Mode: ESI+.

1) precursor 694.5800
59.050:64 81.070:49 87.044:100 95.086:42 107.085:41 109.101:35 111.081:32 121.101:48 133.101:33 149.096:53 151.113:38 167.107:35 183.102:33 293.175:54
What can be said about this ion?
By mass alone: 151.113 C10H15O+, 109.101 C8H13+, 107.085 C8H11+, 95.086 C7H11+, 87.044 C4H7O2+, 81.070 C6H9+, 59.050 C3H7O+. Formula candidates: C38H80NO9+ (96% of fragment height). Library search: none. tR 7.7 min.

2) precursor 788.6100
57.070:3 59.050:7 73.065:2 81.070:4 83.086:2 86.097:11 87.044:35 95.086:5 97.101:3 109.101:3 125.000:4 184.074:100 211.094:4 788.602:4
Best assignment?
By mass alone: 87.044 C4H7O2+, 86.097 C5H12N+, 59.050 C3H7O+. Formula: undetermined. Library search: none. tR 7.6 min.

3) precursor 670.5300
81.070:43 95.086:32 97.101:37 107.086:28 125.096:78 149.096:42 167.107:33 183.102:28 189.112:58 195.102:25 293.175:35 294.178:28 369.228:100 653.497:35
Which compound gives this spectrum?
By mass alone: 107.086 C8H11+, 97.101 C7H13+, 95.086 C7H11+, 81.070 C6H9+. Formula: undetermined. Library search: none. tR 7.5 min.

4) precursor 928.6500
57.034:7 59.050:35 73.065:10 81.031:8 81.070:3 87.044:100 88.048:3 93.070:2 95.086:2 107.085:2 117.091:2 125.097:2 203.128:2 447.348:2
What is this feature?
By mass alone: 87.044 C4H7O2+, 73.065 C4H9O+, 59.050 C3H7O+, 57.034 C3H5O+. Formula: undetermined. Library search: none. tR 7.5 min.

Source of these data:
Sample origin: Homo sapiens
MS platform: Q Exactive
Clinical group: healthy
Extract: ethanol-water (9:1)
Material: nasal cavity
Method: C18 positive ESI, Q Exactive
Dataset: Amerindians UrbanizationGradient
